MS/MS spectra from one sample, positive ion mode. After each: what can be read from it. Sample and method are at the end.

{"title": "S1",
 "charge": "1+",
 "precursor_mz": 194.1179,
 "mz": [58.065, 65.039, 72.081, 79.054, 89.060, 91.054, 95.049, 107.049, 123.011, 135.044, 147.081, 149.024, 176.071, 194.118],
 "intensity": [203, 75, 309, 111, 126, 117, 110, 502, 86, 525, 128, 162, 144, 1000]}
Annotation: Ion C11H16NO2+, likely [M+H]+ of C11H15NO2; structure open. tR 27.9 min. Energy setting: 53.
Chance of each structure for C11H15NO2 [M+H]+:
3,4-Methylenedioxy-N-methylamphetamine (MDMA), CNC(C)Cc1ccc2c(c1)OCO2: 17%
1,3-Benzodioxolylbutanamine, CCC(N)Cc1ccc2c(c1)OCO2: 4%
not listed: 79%
Peak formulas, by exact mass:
58.065 C3H8N+ (C8H8O2 lost)
65.039 C5H5+ (C6H11NO2 lost)
72.081 C4H10N+ (C7H6O2 lost)
79.054 C6H7+ (C5H9NO2 lost)
91.054 C7H7+ (C4H9NO2 lost)
95.049 C6H7O+ (C5H9NO lost)
107.049 C7H7O+ (C4H9NO lost)
135.044 C8H7O2+ (C3H9N lost)
147.081 C10H11O+ (CH5NO lost)
194.118 C11H16NO2+ precursor

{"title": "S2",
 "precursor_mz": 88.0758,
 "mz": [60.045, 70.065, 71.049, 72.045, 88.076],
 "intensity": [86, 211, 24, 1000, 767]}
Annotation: Ion formula probably C4H10NO+. Possibly formed in the source. tR 27.9 min. Energy setting: 53.
Peak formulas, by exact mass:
60.045 C2H6NO+ (C2H4 lost)
70.065 C4H8N+ (H2O lost)
72.045 C3H6NO+ (CH4 lost)
88.076 C4H10NO+ precursor

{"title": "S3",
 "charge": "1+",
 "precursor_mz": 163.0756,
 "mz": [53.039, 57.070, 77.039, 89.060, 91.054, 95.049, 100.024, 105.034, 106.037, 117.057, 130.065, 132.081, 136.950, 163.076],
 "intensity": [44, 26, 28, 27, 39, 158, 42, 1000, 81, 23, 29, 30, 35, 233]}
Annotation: Ion C10H11O2+, likely [M+H]+ of C10H10O2; structure open. Likely class: Benzene and substituted derivatives. The spectrum may be mixed. tR 28.0 min. Energy setting: 53.
Chance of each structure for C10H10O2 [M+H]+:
Allyl benzoate, C=CCOC(=O)c1ccccc1: 19%
Benzoylacetone, CC(=O)CC(=O)c1ccccc1: 19%
cyclopropyl benzoate, O=C(OC1CC1)c1ccccc1: 15%
not listed: 47%
Peak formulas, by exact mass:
53.039 C4H5+ (C6H6O2 lost)
95.049 C6H7O+ (C4H4O lost)
105.034 C7H5O+ (C3H6O lost)
163.076 C10H11O2+ precursor

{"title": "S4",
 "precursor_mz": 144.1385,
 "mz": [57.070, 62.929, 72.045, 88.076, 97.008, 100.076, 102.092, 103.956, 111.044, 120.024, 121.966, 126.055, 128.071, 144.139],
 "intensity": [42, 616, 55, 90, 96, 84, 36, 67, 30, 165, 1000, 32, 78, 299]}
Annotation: The ion is C8H18NO+. Much of the strong signal is not assigned to this ion. tR 28.0 min. Energy setting: 53.

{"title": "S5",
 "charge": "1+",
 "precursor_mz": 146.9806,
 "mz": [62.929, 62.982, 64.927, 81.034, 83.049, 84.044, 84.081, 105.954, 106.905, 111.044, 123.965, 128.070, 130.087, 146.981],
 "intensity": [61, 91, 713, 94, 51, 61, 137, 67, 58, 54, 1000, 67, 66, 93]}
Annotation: Unknown. tR 28.0 min. Energy setting: 53.

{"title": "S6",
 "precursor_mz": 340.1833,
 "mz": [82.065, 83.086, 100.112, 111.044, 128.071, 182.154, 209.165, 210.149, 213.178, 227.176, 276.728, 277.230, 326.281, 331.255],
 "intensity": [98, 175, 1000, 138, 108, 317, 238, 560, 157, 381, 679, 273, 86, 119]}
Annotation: Small ions: 128.071 C6H10NO2+, 111.044 C6H7O2+, 100.112 C6H14N+, 83.086 C6H11+, 82.065 C5H8N+. The spectrum may be mixed. tR 28.0 min. Energy setting: 53.

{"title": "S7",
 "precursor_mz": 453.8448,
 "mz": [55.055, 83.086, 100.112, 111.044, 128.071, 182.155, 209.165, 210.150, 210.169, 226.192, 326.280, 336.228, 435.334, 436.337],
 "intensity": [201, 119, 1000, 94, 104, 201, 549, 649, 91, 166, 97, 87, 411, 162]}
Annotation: Small ions: 128.071 C6H10NO2+, 111.044 C6H7O2+, 100.112 C6H14N+, 83.086 C6H11+, 55.055 C4H7+. The spectrum may be mixed. tR 28.0 min. Energy setting: 53.

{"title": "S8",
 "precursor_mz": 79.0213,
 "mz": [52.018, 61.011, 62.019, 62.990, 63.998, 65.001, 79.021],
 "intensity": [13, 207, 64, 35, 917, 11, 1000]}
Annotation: Likely Dimethyl sulfoxide, C[S+](C)[O-] or a close isomer (C2H6OS, [M+H]+). tR 28.0 min. Energy setting: 53.
Chance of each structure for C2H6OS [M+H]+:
Dimethyl sulfoxide, C[S+](C)[O-]: 39%
not listed: 61%
Peak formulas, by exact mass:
61.011 C2H5S+ (H2O lost)
79.021 C2H7OS+ precursor

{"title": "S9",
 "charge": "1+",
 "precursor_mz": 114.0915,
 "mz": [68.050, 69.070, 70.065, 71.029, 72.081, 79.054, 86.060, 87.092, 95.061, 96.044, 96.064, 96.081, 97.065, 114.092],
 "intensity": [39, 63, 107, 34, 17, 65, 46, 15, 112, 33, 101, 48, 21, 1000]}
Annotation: The ion is C6H12NO+. tR 28.0 min. Energy setting: 53.
Chance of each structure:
Aminocaproic acid, NCCCCCC(=O)O as [M+H-H2O]+: 30%
Caprolactam, OC1=NCCCCC1 as [M+H]+: 9%
Leucine, CC(C)CC(N)C(=O)O as [M+H-H2O]+: 9%
not listed: 52%
Peak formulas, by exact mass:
68.050 C4H6N+ (C2H6O lost)
69.070 C5H9+ (CH3NO lost)
70.065 C4H8N+ (C2H4O lost)
72.081 C4H10N+ (C2H2O lost)
79.054 C6H7+ (H2O + NH3 lost)
86.060 C4H8NO+ (C2H4 lost)
96.081 C6H10N+ (H2O lost)
114.092 C6H12NO+ precursor

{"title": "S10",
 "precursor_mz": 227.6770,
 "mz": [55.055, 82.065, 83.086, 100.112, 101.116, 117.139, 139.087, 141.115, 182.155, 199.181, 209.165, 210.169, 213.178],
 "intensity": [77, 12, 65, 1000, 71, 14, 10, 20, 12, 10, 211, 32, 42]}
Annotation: Not annotated. The spectrum may be mixed. tR 28.0 min. Energy setting: 53.

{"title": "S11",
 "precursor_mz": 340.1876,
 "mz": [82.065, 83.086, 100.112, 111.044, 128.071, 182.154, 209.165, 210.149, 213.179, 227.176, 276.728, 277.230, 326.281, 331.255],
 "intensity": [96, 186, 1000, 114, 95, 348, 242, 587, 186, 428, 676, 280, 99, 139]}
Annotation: Small ions: 128.071 C6H10NO2+, 111.044 C6H7O2+, 100.112 C6H14N+, 83.086 C6H11+, 82.065 C5H8N+. The spectrum may be mixed. tR 28.1 min. Energy setting: 53.

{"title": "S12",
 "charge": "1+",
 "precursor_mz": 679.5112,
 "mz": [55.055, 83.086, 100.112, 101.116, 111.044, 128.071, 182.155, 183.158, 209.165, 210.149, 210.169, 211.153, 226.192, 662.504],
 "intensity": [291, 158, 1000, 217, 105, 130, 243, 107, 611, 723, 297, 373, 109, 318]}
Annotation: Small ions: 128.071 C6H10NO2+, 111.044 C6H7O2+, 100.112 C6H14N+, 83.086 C6H11+, 55.055 C4H7+. tR 28.1 min. Energy setting: 53.

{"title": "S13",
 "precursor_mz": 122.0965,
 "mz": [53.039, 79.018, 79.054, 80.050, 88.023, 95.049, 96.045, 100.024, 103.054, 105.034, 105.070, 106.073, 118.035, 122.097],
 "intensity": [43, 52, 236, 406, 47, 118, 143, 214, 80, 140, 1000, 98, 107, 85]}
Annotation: Ion C8H12N+, likely [M+H]+ of C8H11N; structure open. The spectrum may be mixed. tR 28.1 min. Energy setting: 53.
Chance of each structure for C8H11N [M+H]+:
Phenethylamine, NCCc1ccccc1: 11%
not listed: 89%
Peak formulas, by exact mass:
53.039 C4H5+ (C4H7N lost)
79.054 C6H7+ (C2H5N lost)
80.050 C5H6N+ (C3H6 lost)
105.070 C8H9+ (NH3 lost)
122.097 C8H12N+ precursor

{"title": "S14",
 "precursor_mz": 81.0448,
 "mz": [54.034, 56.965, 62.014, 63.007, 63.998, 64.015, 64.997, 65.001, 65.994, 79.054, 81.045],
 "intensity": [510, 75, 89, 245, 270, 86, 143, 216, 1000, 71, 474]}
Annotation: Ion C4H5N2+, likely [M+H]+ of C4H4N2; structure open. tR 28.1 min. Energy setting: 53.

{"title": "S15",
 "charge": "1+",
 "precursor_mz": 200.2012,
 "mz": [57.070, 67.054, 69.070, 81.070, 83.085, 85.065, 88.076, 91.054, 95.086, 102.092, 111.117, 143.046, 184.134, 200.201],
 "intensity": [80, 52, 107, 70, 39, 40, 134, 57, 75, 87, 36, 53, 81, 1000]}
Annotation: Ion C12H26NO+, likely [M+H]+ of C12H25NO; structure open. tR 28.1 min. Energy setting: 53.
Chance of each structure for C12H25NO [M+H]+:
Dodecanamide, CCCCCCCCCCCC(N)=O: 33%
N,N-Dimethyldecanamide, CCCCCCCCCC(=O)N(C)C: 4%
not listed: 63%
Peak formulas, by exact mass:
57.070 C4H9+ (C8H17NO lost)
67.054 C5H7+ (C7H19NO lost)
69.070 C5H9+ (C7H17NO lost)
81.070 C6H9+ (C6H17NO lost)
83.085 C6H11+ (C6H15NO lost)
85.065 C5H9O+ (C7H17N lost)
88.076 C4H10NO+ (C8H16 lost)
95.086 C7H11+ (C5H15NO lost)
102.092 C5H12NO+ (C7H14 lost)
111.117 C8H15+ (C4H11NO lost)
200.201 C12H26NO+ precursor

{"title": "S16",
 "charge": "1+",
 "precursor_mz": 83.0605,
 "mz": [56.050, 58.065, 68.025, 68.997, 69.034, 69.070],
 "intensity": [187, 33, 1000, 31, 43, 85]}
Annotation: Ion C4H7N2+, likely [M+H]+ of C4H6N2; structure open. Much of the strong signal is not assigned to this ion. tR 28.1 min. Energy setting: 53.

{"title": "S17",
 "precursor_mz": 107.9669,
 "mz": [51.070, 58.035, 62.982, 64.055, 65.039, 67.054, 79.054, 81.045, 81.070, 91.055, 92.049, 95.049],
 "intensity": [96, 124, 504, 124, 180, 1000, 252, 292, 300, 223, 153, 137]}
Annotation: No confident match or formula. tR 28.2 min. Energy setting: 53.

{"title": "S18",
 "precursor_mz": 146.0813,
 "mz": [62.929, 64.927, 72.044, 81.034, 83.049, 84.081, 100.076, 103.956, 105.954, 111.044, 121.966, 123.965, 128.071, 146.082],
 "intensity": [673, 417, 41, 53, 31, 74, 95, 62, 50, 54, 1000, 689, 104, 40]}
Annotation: Ion formula probably C6H12NO3+. The call may need more than this one scan. Much of the strong signal is not assigned to this ion. tR 28.2 min. Energy setting: 53.

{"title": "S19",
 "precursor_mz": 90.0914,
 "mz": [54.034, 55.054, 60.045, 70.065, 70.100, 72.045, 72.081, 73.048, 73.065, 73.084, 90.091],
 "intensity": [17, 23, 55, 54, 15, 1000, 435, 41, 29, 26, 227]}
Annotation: Ion formula probably C4H12NO+. The call may need more than this one scan. Much of the strong signal is not assigned to this ion. tR 28.3 min. Energy setting: 53.

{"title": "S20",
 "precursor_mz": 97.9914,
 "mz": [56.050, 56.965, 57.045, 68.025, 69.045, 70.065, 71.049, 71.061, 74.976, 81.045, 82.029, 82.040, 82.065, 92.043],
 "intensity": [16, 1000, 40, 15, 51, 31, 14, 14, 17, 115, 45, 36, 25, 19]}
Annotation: Not annotated. tR 28.3 min. Energy setting: 53.

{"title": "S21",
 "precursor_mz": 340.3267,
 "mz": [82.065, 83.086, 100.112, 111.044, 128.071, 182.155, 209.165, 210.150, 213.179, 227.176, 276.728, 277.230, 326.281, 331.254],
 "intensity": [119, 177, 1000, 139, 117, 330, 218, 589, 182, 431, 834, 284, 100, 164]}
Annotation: Small ions: 128.071 C6H10NO2+, 111.044 C6H7O2+, 100.112 C6H14N+, 83.086 C6H11+, 82.065 C5H8N+. tR 28.3 min. Energy setting: 53.

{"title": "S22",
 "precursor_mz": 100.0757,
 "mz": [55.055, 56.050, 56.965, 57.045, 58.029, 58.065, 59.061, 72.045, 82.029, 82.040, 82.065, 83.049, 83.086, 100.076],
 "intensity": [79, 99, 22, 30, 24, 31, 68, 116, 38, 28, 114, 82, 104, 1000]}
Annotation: Ion C5H10NO+, likely [M+H]+ of C5H9NO; structure open. tR 28.4 min. Energy setting: 53.
Peak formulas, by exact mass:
55.055 C4H7+ (CH3NO lost)
56.050 C3H6N+ (C2H4O lost)
58.029 C2H4NO+ (C3H6 lost)
58.065 C3H8N+ (C2H2O lost)
72.045 C3H6NO+ (C2H4 lost)
82.065 C5H8N+ (H2O lost)
83.049 C5H7O+ (NH3 lost)
100.076 C5H10NO+ precursor

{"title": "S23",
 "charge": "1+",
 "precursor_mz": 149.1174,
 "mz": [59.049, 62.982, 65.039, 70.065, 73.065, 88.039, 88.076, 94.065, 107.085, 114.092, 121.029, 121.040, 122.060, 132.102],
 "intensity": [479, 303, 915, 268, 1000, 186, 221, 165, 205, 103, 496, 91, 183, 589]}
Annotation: Small ions: 88.076 C4H10NO+, 73.065 C4H9O+, 70.065 C4H8N+, 59.049 C3H7O+. tR 28.4 min. Energy setting: 53.

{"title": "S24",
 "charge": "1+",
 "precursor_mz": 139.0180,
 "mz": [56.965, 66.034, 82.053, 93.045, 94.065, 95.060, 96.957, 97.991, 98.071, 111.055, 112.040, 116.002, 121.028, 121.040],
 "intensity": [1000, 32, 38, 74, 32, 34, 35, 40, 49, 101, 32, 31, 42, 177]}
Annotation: Unknown. tR 28.5 min. Energy setting: 53.

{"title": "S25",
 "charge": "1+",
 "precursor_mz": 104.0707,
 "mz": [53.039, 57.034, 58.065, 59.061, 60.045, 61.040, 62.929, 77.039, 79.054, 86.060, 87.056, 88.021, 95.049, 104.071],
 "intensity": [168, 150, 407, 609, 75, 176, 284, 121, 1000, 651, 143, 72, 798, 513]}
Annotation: Ion C4H10NO2+, likely [M+H]+ of C4H9NO2; structure open. Much of the strong signal is not assigned to this ion. tR 28.6 min. Energy setting: 53.

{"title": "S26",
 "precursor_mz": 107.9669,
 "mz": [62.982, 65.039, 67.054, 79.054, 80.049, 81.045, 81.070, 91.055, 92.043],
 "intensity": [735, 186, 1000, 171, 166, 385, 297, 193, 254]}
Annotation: Not annotated. tR 28.6 min. Energy setting: 53.

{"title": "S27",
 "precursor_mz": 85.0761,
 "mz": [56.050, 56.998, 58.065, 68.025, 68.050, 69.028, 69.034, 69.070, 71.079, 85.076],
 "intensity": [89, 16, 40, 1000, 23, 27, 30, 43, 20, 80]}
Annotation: Ion C4H9N2+, likely [M+H]+ of C4H8N2; structure open. The spectrum may be mixed. tR 28.6 min. Energy setting: 53.

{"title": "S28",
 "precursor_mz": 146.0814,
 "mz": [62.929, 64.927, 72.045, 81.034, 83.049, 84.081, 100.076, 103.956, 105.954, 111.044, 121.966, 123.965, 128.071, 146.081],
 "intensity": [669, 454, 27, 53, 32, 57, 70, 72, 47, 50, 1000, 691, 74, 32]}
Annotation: Ion formula probably C6H12NO3+. The call may need more than this one scan. Much of the strong signal is not assigned to this ion. tR 28.6 min. Energy setting: 53.

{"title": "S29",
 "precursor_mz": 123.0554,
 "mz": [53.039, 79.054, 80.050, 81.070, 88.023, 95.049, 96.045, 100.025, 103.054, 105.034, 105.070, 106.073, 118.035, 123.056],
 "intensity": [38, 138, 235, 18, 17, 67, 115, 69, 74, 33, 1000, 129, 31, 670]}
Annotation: The ion is C6H7N2O+. tR 28.6 min. Energy setting: 53.

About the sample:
Study organism: Mus musculus
Acquired on: Thermo Q Exactive Orbitrap
Run details: chromatography: HILIC; Merck SeQuant ZIC-pHILIC (150 x 2.1mm,5um); material: Feces
Title: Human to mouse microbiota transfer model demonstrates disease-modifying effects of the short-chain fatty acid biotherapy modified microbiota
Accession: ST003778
